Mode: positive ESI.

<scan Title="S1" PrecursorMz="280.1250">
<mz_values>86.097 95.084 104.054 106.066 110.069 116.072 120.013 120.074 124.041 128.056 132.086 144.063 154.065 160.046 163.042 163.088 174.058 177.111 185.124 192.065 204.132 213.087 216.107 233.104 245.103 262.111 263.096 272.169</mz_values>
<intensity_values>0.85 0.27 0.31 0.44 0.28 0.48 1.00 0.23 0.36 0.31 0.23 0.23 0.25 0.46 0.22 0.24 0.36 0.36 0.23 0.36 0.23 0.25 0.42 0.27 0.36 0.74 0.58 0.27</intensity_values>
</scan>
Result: Precursor loses CH2O2 + H2O to 216.107. Low-mass fragments fit 116.072 C5H10NO2+, 106.066 C7H8N+, 86.097 C5H12N+. RT 2.3 min.

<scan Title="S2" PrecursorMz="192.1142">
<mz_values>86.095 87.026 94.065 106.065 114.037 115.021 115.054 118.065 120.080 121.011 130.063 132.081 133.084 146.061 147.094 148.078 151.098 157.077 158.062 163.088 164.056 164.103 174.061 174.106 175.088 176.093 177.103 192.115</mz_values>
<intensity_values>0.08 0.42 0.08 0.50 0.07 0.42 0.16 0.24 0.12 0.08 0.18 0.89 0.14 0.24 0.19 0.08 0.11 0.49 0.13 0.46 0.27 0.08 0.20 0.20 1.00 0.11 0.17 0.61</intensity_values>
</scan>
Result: Ion C10H14N3O+, likely [M+H]+ of C10H13N3O; structure open. A better scan would help confirm this. RT 2.3 min.
Peak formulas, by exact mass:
  192.115 C10H14N3O+ (precursor)
  175.088 C10H11N2O+ (loss of NH3)
  157.077 C10H9N2+ (loss of H2O + NH3)
  146.061 C9H8NO+ (loss of CH6N2)
  132.081 C9H10N+ (loss of CH4N2O)
  120.080 C8H10N+ (loss of C2H4N2O)
  118.065 C8H8N+ (loss of C2H6N2O)
  115.054 C9H7+ (loss of CH7N3O)
  106.065 C7H8N+ (loss of C3H6N2O)
  94.065 C6H8N+ (loss of C4H6N2O)
Candidates, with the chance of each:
  4-Hydroxydebrisoquine, N=C(N)N1Cc2ccccc2C(O)C1 as [M+H]+ (0.20)
  4-(Methylnitrosamino)-1-(3-pyridyl)-1-butanol, CN(CCCC(O)c1cccnc1)N=O as [M+H-H2O]+ (0.04)
  1-[4-(aminomethyl)phenyl]imidazolidin-2-one, NCc1ccc(N2CCNC2=O)cc1 as [M+H]+ (0.03)
  something else (0.73)

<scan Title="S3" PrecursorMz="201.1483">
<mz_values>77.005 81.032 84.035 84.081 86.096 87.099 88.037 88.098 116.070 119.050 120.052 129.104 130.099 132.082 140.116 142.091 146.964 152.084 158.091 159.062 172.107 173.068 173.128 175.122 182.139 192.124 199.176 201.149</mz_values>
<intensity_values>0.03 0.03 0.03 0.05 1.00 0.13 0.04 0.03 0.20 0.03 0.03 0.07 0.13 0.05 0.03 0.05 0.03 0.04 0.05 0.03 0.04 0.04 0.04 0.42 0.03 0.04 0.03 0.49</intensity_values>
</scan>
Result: Low-mass fragments fit 129.104 C6H13N2O+. RT 2.3 min.

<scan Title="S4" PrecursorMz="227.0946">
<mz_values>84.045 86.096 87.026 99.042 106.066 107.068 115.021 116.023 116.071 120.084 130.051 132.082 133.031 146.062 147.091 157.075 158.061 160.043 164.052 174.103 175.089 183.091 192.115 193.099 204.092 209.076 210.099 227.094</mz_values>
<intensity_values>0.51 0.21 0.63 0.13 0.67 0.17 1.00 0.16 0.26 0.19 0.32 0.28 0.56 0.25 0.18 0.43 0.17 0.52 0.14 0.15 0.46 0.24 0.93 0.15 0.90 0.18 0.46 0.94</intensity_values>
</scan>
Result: Low-mass fragments fit 86.096 C5H12N+, 84.045 C4H6NO+. RT 2.3 min.

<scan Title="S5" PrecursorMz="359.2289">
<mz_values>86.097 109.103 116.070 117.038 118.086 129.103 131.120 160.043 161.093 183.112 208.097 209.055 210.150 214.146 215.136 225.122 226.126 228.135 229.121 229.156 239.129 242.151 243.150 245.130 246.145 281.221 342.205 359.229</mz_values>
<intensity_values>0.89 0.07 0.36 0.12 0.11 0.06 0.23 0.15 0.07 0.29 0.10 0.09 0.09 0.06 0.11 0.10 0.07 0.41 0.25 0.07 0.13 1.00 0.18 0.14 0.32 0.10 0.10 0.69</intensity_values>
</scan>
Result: Best ion formula, uncertain: C16H31N4O5+. RT 2.3 min.
Peak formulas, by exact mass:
  359.229 C16H31N4O5+ (precursor)
  342.205 C16H28N3O5+ (loss of NH3)
  246.145 C10H20N3O4+
  245.130 C14H17N2O2+
  243.150 C15H19N2O+
  242.151 C11H20N3O3+
  239.129 C13H19O4+
  229.156 C11H21N2O3+
  228.135 C10H18N3O3+
  225.122 C11H17N2O3+
  210.150 C12H20NO2+
  183.112 C9H15N2O2+
  161.093 C6H13N2O3+
  129.103 C6H13N2O+
  118.086 C5H12NO2+
  116.070 C5H10NO2+
  86.097 C5H12N+
Candidates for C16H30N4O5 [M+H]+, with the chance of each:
  Leu-Asn-Ile, CCC(C)C(NC(=O)C(CC(N)=O)NC(=O)C(N)CC(C)C)C(=O)O (0.14)
  Ile-Gln-Val, CCC(C)C(N)C(=O)NC(CCC(N)=O)C(=O)NC(C(=O)O)C(C)C (0.09)
  Leu-Gln-Val, CC(C)CC(N)C(=O)NC(CCC(N)=O)C(=O)NC(C(=O)O)C(C)C (0.07)
  Leu-Asn-Leu, CC(C)CC(N)C(=O)NC(CC(N)=O)C(=O)NC(CC(C)C)C(=O)O (0.07)
  Gln-Ile-Val, CCC(C)C(NC(=O)C(N)CCC(N)=O)C(=O)NC(C(=O)O)C(C)C (0.07)
  something else (0.56)

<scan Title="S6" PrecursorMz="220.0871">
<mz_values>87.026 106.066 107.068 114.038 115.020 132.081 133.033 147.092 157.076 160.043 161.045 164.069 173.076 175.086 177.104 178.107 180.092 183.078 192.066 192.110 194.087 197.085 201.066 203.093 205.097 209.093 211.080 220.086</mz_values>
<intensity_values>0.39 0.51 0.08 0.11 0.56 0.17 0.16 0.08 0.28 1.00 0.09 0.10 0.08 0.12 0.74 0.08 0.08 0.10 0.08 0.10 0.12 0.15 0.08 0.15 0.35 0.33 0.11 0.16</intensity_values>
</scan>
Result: Low-mass fragments fit 132.081 C9H10N+, 106.066 C7H8N+. RT 2.3 min.

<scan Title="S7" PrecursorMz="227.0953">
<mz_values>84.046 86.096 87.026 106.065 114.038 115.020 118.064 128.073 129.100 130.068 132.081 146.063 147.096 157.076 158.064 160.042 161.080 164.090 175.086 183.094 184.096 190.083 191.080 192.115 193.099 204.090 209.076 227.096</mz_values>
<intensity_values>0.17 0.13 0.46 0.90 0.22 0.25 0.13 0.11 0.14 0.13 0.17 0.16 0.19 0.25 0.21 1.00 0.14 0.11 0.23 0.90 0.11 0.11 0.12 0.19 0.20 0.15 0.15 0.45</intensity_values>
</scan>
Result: Low-mass fragments fit 132.081 C9H10N+, 86.096 C5H12N+. Candidate ion formulas, none certain: C9H15N4OS+ 0.14. RT 2.3 min.

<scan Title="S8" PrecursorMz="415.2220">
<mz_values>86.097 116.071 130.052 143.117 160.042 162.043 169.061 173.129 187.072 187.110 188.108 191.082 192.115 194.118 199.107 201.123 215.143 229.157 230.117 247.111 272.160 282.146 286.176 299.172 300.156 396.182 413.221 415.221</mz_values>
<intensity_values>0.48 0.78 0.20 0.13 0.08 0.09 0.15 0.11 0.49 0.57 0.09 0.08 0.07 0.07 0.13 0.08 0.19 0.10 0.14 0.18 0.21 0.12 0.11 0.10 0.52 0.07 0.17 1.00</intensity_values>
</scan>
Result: Low-mass fragments fit 116.071 C5H10NO2+, 86.097 C5H12N+. Candidate ion formulas, none certain: C23H31N2O5+ 0.36. RT 2.3 min.

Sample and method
Organism: Mus musculus
MS platform: maXis
Preparation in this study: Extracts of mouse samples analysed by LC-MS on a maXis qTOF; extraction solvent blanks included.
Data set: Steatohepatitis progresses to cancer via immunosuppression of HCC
